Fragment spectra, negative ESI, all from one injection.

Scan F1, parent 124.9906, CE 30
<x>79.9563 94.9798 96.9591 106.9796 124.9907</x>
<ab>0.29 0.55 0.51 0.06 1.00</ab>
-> Likely inorganic or metal-containing ion. Confidence 0.80. RT = 895 s

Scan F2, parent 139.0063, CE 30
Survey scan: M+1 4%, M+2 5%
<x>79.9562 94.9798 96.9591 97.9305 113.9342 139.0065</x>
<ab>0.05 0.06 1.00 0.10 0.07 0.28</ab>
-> Ion C3H7O4S-, likely [M-H]- of C3H8O4S; structure open. RT = 896 s

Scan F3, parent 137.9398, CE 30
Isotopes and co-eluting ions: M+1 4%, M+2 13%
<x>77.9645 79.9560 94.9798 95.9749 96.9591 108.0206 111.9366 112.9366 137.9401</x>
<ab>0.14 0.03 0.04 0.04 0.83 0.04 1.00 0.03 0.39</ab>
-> Likely inorganic or metal-containing ion. Confidence 0.80. RT = 896 s

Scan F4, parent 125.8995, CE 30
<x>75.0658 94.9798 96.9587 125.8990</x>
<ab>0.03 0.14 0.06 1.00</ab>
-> Likely inorganic or metal-containing ion. A better scan would help confirm this. Confidence 0.78. The spectrum may be mixed. RT = 897 s

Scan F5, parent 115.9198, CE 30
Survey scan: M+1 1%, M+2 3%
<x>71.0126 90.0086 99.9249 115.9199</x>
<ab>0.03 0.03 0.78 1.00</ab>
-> Likely inorganic or metal-containing ion. Confidence 0.80. RT = 897 s

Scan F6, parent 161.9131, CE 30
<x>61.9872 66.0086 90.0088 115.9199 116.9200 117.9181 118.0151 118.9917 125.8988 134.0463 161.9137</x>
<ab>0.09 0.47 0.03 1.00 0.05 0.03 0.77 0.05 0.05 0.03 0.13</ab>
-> Likely inorganic or metal-containing ion. Confidence 0.80. The spectrum may be mixed. RT = 898 s

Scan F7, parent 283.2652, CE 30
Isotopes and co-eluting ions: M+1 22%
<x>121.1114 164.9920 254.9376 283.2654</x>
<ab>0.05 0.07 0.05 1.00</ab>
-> Ion formula probably C18H35O2-. A better scan would help confirm this. RT = 898 s

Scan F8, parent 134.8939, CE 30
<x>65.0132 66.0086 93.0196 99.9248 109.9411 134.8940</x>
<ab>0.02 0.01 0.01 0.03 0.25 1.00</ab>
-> Likely inorganic or metal-containing ion. Confidence 0.80. RT = 898 s

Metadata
Source: Homo sapiens
MS platform: Thermo Q Exactive Orbitrap
Material: cultured cells
Strain: 5637 bladder cancer cell line
Time: 24 h
Method: negative mode, reversed phase
Sample metadata: treatment: Hypoxia plus glucose restriction; sample source: T24 cells
Title: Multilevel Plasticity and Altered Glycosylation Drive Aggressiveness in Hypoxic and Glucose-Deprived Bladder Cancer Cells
